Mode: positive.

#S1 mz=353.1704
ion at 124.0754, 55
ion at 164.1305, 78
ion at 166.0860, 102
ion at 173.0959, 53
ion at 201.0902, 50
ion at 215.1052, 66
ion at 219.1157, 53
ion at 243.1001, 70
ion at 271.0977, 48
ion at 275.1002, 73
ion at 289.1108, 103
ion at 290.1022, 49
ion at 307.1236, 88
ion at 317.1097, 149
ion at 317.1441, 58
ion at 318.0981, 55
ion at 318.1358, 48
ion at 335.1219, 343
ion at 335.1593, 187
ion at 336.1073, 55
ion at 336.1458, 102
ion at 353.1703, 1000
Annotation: Mass differences fit H2O to 335.1593. Fragments with one fitting formula: 124.0754 C7H10NO+. No confident formula. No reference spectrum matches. Retention time: 190 s.

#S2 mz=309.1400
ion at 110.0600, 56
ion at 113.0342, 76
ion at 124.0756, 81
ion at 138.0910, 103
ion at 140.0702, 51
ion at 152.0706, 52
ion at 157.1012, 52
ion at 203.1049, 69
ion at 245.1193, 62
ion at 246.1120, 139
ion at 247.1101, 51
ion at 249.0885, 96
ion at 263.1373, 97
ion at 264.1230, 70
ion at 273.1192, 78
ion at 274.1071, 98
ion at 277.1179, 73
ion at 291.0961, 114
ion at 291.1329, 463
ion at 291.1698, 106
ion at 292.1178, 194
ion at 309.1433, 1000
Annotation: Likely calcium adduct ion: CaC10H27N3O3S+. Retention time: 196 s.

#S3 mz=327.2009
ion at 87.0440, 40 <C4H7O2+>
ion at 89.0596, 1000 <C4H9O2+>
ion at 133.0857, 568
ion at 163.0752, 32
ion at 177.0910, 32
ion at 177.1121, 108 <C8H17O4+>
ion at 189.0908, 39
ion at 203.0701, 31
ion at 203.1058, 45
ion at 217.0853, 45
ion at 219.1003, 34
ion at 245.0799, 33
ion at 245.1163, 43
ion at 263.0893, 47
ion at 264.1214, 34
ion at 291.0835, 31
ion at 291.1234, 37
ion at 292.1177, 34
ion at 309.0924, 56
ion at 309.1456, 82
ion at 310.1262, 112
ion at 327.2012, 207 <C14H31O8+ precursor>
Annotation: Tentatively heptaethylene glycol, OCCOCCOCCOCCOCCOCCOCCO or a related isomer (C14H30O8, [M+H]+). Retention time: 193 s.
Candidates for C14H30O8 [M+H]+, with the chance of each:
- heptaethylene glycol, OCCOCCOCCOCCOCCOCCOCCO: 0.14
- other: 0.86

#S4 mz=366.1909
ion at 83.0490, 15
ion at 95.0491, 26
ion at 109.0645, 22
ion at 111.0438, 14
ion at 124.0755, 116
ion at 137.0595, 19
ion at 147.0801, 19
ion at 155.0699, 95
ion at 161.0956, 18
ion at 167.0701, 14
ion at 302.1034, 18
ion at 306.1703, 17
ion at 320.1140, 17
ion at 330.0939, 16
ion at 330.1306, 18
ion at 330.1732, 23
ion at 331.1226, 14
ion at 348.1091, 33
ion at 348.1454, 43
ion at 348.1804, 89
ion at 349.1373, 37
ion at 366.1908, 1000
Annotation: Mass differences fit H2O to 348.1804, C2H4O2 to 306.1703. Tentative formulas, best first: C19H28NO6+ 0.86. If right, neutral C19H27NO6, [M+H]+. Assuming C19H28NO6+: main product ions: 348.1804 C19H26NO5+, 306.1703 C17H24NO4+, 167.0701 C9H11O3+, 161.0956 C11H13O+, 155.0699 C8H11O3+, 147.0801 C10H11O+, 137.0595 C8H9O2+, 124.0755 C7H10NO+, 111.0438 C6H7O2+, 109.0645 C7H9O+, 95.0491 C6H7O+, 83.0490 C5H7O+. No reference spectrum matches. Retention time: 180 s.

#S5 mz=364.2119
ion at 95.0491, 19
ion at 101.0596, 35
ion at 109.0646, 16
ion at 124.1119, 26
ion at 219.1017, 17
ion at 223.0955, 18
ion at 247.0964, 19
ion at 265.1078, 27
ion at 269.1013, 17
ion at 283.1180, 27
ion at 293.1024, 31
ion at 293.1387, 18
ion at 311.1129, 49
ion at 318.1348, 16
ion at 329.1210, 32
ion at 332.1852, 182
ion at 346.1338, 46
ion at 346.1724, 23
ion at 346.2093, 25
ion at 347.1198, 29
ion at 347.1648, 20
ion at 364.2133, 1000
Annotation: Ion C20H30NO5+, likely [M+H]+ of C20H29NO5; structure open. Retention time: 207 s.

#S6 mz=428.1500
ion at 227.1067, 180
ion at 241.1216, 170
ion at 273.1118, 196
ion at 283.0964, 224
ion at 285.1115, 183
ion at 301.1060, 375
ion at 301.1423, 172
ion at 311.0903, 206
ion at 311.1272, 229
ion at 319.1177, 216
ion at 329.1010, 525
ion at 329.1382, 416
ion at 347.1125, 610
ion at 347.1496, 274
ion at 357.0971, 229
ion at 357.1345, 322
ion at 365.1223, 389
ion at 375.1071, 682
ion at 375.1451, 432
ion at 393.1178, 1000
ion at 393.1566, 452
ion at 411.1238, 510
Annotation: Mass differences fit NH3 to 411.1238. No confident formula. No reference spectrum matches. Retention time: 194 s.

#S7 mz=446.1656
ion at 217.0854, 210 <C13H13O3+>
ion at 227.1069, 219 <C15H15O2+>
ion at 255.1018, 231 <C16H15O3+>
ion at 259.0958, 280
ion at 273.1118, 277 <C16H17O4+>
ion at 287.0908, 231 <C16H15O5+>
ion at 301.1060, 420 <C17H17O5+>
ion at 305.1007, 308 <C16H17O6+>
ion at 319.1171, 355 <C17H19O6+>
ion at 329.1007, 476 <C18H17O6+>
ion at 329.1375, 265
ion at 347.1118, 859 <C18H19O7+ loss of CH9NO4>
ion at 347.1494, 282
ion at 351.1073, 250 <C17H19O8+ loss of C2H9NO3>
ion at 357.1336, 233
ion at 365.1223, 798 <C18H21O8+ loss of CH7NO3>
ion at 375.1061, 556 <C19H19O8+ loss of H9NO3>
ion at 375.1447, 355
ion at 383.1337, 380 <C18H23O9+ loss of CH5NO2>
ion at 393.1143, 1000
ion at 393.1559, 327
ion at 411.1276, 989 <C19H23O10+ loss of H2O + NH3>
Annotation: Ion C19H28NO11+, likely [M+NH4]+ of C19H24O11; structure open. Retention time: 190 s.

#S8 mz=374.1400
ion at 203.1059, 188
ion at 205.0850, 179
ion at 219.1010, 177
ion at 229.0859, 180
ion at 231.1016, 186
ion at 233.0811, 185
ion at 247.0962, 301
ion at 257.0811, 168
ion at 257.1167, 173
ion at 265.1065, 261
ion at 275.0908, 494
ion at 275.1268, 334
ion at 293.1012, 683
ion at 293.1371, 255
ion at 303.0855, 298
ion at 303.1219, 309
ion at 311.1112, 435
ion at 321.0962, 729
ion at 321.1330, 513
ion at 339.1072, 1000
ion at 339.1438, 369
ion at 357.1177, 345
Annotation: Likely calcium adduct ion: CaC16H29NO4Cl+. Retention time: 192 s.

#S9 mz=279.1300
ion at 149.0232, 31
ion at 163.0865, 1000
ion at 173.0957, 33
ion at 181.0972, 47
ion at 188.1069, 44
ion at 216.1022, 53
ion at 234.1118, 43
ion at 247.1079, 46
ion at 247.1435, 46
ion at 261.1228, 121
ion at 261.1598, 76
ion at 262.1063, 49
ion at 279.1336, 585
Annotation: Tentative formulas, best first: C9H19N4O6+ 0.10. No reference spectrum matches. Retention time: 208 s.

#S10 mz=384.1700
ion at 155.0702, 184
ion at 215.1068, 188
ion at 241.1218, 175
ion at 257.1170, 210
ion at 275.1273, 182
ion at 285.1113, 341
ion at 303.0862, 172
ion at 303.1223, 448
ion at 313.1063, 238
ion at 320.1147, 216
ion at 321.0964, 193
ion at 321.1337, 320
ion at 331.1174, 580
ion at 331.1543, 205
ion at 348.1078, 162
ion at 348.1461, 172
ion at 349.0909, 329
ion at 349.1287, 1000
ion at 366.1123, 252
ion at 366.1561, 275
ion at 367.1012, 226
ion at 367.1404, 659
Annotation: Fragments with one fitting formula: 155.0702 C8H11O3+. No confident formula. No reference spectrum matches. Retention time: 201 s.

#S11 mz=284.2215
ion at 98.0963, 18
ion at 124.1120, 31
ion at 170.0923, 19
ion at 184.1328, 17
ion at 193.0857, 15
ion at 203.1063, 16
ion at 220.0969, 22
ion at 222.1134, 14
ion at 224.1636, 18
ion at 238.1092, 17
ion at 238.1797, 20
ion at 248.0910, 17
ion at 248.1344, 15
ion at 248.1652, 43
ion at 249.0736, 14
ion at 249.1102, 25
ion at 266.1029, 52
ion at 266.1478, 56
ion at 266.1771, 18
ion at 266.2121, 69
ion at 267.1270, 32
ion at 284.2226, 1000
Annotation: Best ion formula, uncertain: C16H30NO3+. Retention time: 203 s.

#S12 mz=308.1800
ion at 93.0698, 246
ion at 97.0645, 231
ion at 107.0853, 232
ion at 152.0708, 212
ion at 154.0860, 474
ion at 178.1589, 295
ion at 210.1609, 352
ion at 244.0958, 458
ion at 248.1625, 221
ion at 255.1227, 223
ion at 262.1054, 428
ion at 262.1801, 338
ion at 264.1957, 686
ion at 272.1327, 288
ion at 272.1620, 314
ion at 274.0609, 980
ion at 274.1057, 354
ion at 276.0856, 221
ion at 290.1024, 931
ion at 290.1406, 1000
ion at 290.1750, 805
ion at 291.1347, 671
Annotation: Fragments with one fitting formula: 107.0853 C8H11+, 97.0645 C6H9O+, 93.0698 C7H9+. No confident formula. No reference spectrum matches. Retention time: 198 s.

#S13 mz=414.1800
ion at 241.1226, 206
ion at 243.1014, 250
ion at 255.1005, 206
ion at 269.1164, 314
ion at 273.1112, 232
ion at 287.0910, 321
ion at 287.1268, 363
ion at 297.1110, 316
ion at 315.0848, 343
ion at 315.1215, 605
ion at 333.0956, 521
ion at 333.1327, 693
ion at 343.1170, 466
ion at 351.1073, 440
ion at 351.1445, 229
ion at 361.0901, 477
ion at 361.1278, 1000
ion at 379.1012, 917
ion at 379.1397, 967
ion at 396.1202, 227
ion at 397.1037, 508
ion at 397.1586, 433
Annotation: Likely metal adduct ion. Retention time: 187 s.

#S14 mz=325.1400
ion at 101.0418, 171
ion at 119.0854, 70 <C9H11+>
ion at 124.0755, 102 <C7H10NO+>
ion at 133.1010, 64
ion at 140.0704, 1000 <C7H10NO2+>
ion at 173.0960, 100 <C12H13O+>
ion at 183.0762, 828 <C8H11N2O3+>
ion at 191.1056, 80 <C12H15O2+>
ion at 201.0904, 80 <C13H13O2+>
ion at 215.1056, 95 <C14H15O2+>
ion at 219.0992, 85
ion at 243.1005, 83
ion at 261.1141, 111
ion at 262.1065, 117 <C14H16NO4+ loss of CH5NO2>
ion at 265.1158, 64
ion at 279.1310, 135
ion at 280.1173, 98 <C14H18NO5+ loss of CH3NO>
ion at 289.1127, 134
ion at 290.1021, 101 <C15H16NO5+ loss of H2O + NH3>
ion at 307.1262, 398
ion at 307.1664, 143
ion at 308.1127, 148 <C15H18NO6+ loss of NH3>
Annotation: Best ion formula, uncertain: C15H21N2O6+. This scan alone may not settle the call. Retention time: 199 s.

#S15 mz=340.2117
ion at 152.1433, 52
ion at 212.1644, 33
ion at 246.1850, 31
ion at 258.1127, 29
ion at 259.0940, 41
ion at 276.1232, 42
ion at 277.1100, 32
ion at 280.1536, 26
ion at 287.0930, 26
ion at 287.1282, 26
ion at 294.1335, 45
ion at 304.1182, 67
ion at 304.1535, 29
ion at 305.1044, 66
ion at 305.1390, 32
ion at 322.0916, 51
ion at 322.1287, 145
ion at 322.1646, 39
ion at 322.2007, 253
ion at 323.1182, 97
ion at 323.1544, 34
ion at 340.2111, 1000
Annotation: Mass differences fit H2O to 322.2007. Fragments with one fitting formula: 152.1433 C10H18N+. No confident formula. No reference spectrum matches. Retention time: 186 s.
